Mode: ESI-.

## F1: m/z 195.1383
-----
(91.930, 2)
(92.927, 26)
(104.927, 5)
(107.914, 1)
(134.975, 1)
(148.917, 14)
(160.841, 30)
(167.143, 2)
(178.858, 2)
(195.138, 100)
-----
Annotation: Reads as inorganic or metal-containing ion. The spectrum may be mixed. Eluted at 73 s. CE 21.5.

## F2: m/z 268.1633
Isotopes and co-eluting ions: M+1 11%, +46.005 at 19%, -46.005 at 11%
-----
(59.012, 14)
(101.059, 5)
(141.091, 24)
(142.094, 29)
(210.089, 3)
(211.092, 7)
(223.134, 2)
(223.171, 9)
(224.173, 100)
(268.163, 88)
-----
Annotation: Best ion formula, uncertain: C15H23O4-. The selected precursor is its M+1 isotope peak. Eluted at 75 s. CE 21.5.

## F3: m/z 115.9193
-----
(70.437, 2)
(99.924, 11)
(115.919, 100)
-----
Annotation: Reads as inorganic or metal-containing ion. This scan alone may not settle the call. Eluted at 77 s. CE 21.5.

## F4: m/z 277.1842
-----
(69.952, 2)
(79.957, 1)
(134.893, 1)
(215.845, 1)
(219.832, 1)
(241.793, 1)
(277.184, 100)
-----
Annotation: Best ion formula, uncertain: C14H29O3S-. This scan alone may not settle the call. Eluted at 73 s. CE 21.5.

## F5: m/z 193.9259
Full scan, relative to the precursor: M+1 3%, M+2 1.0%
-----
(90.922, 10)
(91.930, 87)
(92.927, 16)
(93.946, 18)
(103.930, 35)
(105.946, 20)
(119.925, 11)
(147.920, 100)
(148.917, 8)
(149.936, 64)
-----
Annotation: Reads as inorganic or metal-containing ion. Eluted at 78 s. CE 21.5.

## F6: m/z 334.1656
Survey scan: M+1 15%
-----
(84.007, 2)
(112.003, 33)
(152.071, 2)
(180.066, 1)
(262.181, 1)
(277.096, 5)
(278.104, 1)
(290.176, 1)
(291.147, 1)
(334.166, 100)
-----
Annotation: Best ion formula, uncertain: C18H24NO5-. Eluted at 82 s. CE 21.5.

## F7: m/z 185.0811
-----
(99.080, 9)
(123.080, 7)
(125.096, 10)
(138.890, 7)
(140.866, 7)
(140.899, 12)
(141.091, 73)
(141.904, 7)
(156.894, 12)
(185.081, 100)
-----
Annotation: Precursor loses CO2 to 141.091, C3H2O3 to 99.080. Eluted at 81 s. CE 21.5.

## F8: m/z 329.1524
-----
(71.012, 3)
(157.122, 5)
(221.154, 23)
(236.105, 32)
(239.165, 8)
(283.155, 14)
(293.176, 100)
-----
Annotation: C17H26ClO4-; most likely C17H26O4 as [M+Cl]-. No structure assigned. The spectrum may be mixed. Eluted at 71 s. CE 21.5.
Peaks: m/z 293.176 C17H25O4- loss of HCl; m/z 239.165 C14H23O3- loss of C3H3ClO; m/z 221.154 C14H21O2-; m/z 157.122 C9H17O2-

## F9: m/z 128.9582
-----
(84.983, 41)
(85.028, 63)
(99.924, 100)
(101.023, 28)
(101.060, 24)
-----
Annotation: Reads as inorganic or metal-containing ion. This scan alone may not settle the call. The spectrum may be mixed. Eluted at 78 s. CE 21.5.

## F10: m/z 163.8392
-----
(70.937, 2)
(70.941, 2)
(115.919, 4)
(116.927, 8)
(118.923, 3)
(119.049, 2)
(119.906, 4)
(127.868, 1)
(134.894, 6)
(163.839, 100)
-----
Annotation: Reads as inorganic or metal-containing ion. Eluted at 74 s. CE 21.5.

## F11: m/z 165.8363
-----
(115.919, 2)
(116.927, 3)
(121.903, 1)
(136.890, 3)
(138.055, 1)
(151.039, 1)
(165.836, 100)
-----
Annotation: Reads as inorganic or metal-containing ion. Eluted at 74 s. CE 21.5.

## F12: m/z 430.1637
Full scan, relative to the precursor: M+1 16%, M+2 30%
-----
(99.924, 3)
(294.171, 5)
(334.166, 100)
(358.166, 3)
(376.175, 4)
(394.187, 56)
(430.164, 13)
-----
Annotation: Best ion formula, uncertain: C20H29ClNO7-. Another ion of the same compound would help confirm this. Eluted at 81 s. CE 21.5.
Peaks: m/z 430.164 C20H29ClNO7- precursor; m/z 394.187 C20H28NO7- loss of HCl; m/z 334.166 C18H24NO5- loss of C2H5ClO2; m/z 294.171 C16H24NO4-

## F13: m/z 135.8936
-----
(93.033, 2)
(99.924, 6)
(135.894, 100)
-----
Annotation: Reads as inorganic or metal-containing ion. This scan alone may not settle the call. Eluted at 78 s. CE 21.5.

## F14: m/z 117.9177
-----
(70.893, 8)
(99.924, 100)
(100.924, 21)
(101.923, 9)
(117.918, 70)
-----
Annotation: Reads as inorganic or metal-containing ion. This scan alone may not settle the call. The spectrum may be mixed. Eluted at 76 s. CE 21.5.

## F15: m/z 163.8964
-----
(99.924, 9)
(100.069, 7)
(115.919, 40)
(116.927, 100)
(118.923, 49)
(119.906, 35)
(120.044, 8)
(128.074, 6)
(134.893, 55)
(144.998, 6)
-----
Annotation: Reads as inorganic or metal-containing ion. Eluted at 81 s. CE 21.5.

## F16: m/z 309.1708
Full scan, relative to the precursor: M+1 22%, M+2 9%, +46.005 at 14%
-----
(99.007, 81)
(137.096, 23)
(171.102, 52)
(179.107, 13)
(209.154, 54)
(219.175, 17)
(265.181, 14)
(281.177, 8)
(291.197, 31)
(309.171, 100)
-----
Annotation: C17H25O5-; most likely C17H26O5 as [M-H]-. No structure assigned. This scan alone may not settle the call. Eluted at 74 s. CE 21.5.
Peaks: m/z 309.171 C17H25O5- precursor; m/z 281.177 C16H25O4- loss of CO; m/z 265.181 C16H25O3- loss of CO2; m/z 219.175 C15H23O- loss of C2H2O4; m/z 209.154 C13H21O2-; m/z 179.107 C11H15O2-; m/z 171.102 C9H15O3-

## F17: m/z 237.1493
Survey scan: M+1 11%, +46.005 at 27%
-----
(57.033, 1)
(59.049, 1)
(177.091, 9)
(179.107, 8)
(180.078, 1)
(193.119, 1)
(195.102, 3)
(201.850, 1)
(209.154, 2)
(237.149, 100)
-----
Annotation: Composition C14H21O3-; not identified further. This scan alone may not settle the call. Eluted at 79 s. CE 21.5.
Peaks: m/z 237.149 C14H21O3- precursor; m/z 209.154 C13H21O2- loss of CO; m/z 195.102 C11H15O3- loss of C3H6; m/z 179.107 C11H15O2- loss of C3H6O; m/z 177.091 C11H13O2- loss of C3H8O

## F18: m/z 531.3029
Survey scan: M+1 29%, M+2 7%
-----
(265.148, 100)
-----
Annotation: Best ion formula, uncertain: C24H51O8S2-. Another ion of the same compound would help confirm this. Eluted at 72 s. CE 21.5.
Peaks: m/z 265.148 C12H25O4S-

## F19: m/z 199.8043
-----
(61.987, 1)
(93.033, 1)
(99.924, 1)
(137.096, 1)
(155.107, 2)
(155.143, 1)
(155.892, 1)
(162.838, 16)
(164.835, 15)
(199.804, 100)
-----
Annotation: Reads as inorganic or metal-containing ion. This scan alone may not settle the call. Eluted at 73 s. CE 21.5.

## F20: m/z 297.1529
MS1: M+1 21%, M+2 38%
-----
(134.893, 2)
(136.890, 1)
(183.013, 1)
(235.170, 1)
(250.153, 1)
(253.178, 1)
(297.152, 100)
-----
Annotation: Best ion formula, uncertain: C16H25O3S-. Eluted at 72 s. CE 21.5.

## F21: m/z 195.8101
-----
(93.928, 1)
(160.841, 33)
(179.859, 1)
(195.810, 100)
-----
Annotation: Reads as inorganic or metal-containing ion. Eluted at 73 s. CE 21.5.

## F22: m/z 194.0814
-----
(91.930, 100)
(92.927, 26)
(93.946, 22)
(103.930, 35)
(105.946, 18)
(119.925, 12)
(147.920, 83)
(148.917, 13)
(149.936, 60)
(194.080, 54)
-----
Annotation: Reads as inorganic or metal-containing ion. The spectrum may be mixed. Eluted at 75 s. CE 21.5.

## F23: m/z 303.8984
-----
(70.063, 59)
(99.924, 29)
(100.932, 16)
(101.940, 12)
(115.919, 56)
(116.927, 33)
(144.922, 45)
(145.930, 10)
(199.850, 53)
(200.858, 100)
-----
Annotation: Reads as inorganic or metal-containing ion. Eluted at 78 s. CE 21.5.

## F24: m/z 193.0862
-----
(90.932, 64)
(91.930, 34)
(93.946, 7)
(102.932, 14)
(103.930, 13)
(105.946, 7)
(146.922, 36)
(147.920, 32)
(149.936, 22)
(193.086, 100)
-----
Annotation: Reads as inorganic or metal-containing ion. The spectrum may be mixed. Eluted at 74 s. CE 21.5.

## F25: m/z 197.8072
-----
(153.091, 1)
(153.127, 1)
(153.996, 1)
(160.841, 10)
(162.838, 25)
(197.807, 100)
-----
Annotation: Reads as inorganic or metal-containing ion. This scan alone may not settle the call. Eluted at 72 s. CE 21.5.

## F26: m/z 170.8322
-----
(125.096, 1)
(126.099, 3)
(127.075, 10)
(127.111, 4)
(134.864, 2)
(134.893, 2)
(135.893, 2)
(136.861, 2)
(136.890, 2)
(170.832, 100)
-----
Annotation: Reads as inorganic or metal-containing ion. This scan alone may not settle the call. Eluted at 73 s. CE 21.5.

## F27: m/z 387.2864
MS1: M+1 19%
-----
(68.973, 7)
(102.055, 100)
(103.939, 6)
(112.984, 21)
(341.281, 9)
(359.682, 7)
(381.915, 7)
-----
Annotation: Best ion formula, uncertain: C20H39N2O5-. Eluted at 72 s. CE 21.5.

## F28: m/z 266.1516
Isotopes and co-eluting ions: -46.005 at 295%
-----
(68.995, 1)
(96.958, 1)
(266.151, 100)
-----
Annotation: Best ion formula, uncertain: C12H25O4S-. The selected precursor is its M+1 isotope peak. Eluted at 71 s. CE 21.5.

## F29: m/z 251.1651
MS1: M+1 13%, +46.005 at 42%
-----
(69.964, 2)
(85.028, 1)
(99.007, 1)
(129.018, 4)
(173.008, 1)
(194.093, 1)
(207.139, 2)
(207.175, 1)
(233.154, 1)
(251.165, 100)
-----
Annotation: Composition C15H23O3-; not identified further. Eluted at 71 s. CE 21.5.

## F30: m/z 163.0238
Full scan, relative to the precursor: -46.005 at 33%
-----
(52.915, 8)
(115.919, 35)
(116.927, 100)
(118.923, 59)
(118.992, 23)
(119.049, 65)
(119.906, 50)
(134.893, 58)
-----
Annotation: Reads as inorganic or metal-containing ion. Eluted at 81 s. CE 21.5.

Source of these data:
Source: Solanum lycopersicum
Instrument: Thermo Q Exactive Plus Orbitrap
Preparation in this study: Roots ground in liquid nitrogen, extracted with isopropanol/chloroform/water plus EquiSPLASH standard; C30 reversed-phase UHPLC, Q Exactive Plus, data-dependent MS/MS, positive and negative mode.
Method: C30 reversed phase, negative mode
Extract: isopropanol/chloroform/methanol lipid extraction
Strain: Moneymaker
Material: roots
Treatment: hypoxia (48 h waterlogging)
Dataset: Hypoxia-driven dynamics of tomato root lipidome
